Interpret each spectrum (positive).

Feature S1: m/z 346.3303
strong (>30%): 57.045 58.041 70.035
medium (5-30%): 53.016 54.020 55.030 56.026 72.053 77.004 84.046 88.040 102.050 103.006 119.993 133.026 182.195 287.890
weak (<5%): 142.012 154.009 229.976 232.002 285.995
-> Best ion formula, uncertain: C20H44NO3+. A better scan would help confirm this. Much of the strong signal is not assigned to this ion. Retention 130 s.

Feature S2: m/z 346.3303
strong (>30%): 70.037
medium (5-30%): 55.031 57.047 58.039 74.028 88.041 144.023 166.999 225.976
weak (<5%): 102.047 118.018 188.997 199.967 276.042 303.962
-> Best ion formula, uncertain: C20H44NO3+. A better scan would help confirm this. Much of the strong signal is not assigned to this ion. Retention 132 s.

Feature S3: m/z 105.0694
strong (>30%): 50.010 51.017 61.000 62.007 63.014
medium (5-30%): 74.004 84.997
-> Ion formula C8H9+; adduct and structure open. Much of the strong signal is not assigned to this ion. Retention 122 s.

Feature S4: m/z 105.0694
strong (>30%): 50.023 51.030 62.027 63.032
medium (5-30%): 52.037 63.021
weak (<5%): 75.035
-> Best ion formula, uncertain: C8H9+. Much of the strong signal is not assigned to this ion. Retention 122 s.

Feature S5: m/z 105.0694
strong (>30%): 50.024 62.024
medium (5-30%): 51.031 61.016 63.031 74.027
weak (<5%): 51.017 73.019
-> Best ion formula, uncertain: C8H9+. Much of the strong signal is not assigned to this ion. Retention 120 s.

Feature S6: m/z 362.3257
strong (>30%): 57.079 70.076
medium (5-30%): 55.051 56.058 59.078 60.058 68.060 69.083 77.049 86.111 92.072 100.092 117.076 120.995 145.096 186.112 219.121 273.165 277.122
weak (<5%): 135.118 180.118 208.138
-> Best ion formula, uncertain: C20H44NO4+. A better scan would help confirm this. Much of the strong signal is not assigned to this ion. Retention 119 s.

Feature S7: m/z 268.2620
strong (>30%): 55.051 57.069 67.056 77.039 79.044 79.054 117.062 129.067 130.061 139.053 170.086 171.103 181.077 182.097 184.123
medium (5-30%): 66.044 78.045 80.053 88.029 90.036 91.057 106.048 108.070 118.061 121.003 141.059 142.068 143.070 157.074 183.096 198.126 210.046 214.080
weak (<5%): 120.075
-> Best ion formula, uncertain: C17H34NO+. Much of the strong signal is not assigned to this ion. Retention 134 s.

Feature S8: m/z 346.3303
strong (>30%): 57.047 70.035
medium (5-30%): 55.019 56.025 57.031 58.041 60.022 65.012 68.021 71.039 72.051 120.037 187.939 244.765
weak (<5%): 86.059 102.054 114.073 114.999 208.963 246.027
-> Best ion formula, uncertain: C20H44NO3+. A better scan would help confirm this. Much of the strong signal is not assigned to this ion. Retention 131 s.

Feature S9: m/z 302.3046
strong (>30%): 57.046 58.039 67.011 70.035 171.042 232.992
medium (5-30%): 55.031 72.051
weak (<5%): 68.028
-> Best ion formula, uncertain: C18H40NO2+. Much of the strong signal is not assigned to this ion. Retention 131 s.

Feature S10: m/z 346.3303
strong (>30%): 55.054 [C4H7+] 57.069 [C4H9+] 70.065 [C4H8N+] 91.052 116.057
medium (5-30%): 56.049 [C3H6N+] 58.066 [C3H8N+] 68.050 [C4H6N+] 69.053 69.067 72.077 88.075 [C4H10NO+] 102.088 130.062 133.051 143.082 183.095 184.106 206.091 258.109 259.089 260.126
weak (<5%): 61.065 86.094 97.963
-> Best ion formula, uncertain: C20H44NO3+. (p = 0.59). Retention 132 s.

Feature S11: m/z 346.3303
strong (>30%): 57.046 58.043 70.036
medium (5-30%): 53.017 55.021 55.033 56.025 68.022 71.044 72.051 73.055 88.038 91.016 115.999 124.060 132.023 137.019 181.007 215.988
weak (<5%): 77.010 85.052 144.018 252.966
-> Best ion formula, uncertain: C20H44NO3+. A better scan would help confirm this. Much of the strong signal is not assigned to this ion. Retention 131 s.

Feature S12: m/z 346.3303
strong (>30%): 57.071 [C4H9+] 58.063 70.064 [C4H8N+]
medium (5-30%): 55.053 [C4H7+] 72.077 75.024 82.064 [C5H8N+] 93.053 [C3H9O3+] 102.085 103.055 145.058 229.084 275.090
weak (<5%): 71.069 87.069 117.056 206.004 282.183
-> [M+H]+ of C20H43NO3; a weak lead is 2-[2-(2-hydroxyethoxy)ethyl-tetradecylamino]ethanol, CCCCCCCCCCCCCCN(CCO)CCOCCO or something close to it. (p = 0.50). Retention 132 s.
Candidates for C20H43NO3 [M+H]+, with the chance of each: 2-[2-(2-hydroxyethoxy)ethyl-tetradecylamino]ethanol, CCCCCCCCCCCCCCN(CCO)CCOCCO 0.43; 2-[2-hydroxyethyl(2-tetradecoxyethyl)amino]ethanol, CCCCCCCCCCCCCCOCCN(CCO)CCO 0.13; not listed 0.44

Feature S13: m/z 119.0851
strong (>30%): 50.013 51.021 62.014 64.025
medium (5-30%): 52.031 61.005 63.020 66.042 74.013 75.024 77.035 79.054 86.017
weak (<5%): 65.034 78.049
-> Ion formula C9H11+; adduct and structure open. A better scan would help confirm this. Much of the strong signal is not assigned to this ion. Retention 127 s.

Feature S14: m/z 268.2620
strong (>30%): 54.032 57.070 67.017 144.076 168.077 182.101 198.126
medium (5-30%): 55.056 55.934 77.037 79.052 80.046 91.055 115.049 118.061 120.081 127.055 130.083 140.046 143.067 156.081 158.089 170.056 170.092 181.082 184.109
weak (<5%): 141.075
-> Ion formula C17H34NO+; adduct and structure open. A better scan would help confirm this. Much of the strong signal is not assigned to this ion. Retention 133 s.

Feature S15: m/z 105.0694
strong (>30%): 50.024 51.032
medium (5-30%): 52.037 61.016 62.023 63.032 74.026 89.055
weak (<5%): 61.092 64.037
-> Best ion formula, uncertain: C8H9+. Much of the strong signal is not assigned to this ion. Retention 121 s.

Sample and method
Species: Antarctic bacteria
MS platform: Agilent QTOF
Study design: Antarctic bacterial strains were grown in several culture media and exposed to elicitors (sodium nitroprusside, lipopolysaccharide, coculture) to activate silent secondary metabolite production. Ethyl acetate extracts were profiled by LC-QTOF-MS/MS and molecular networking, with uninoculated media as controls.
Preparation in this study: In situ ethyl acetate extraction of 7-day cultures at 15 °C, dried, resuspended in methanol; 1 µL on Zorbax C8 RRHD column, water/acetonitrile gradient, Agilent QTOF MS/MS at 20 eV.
Medium: M2
Title: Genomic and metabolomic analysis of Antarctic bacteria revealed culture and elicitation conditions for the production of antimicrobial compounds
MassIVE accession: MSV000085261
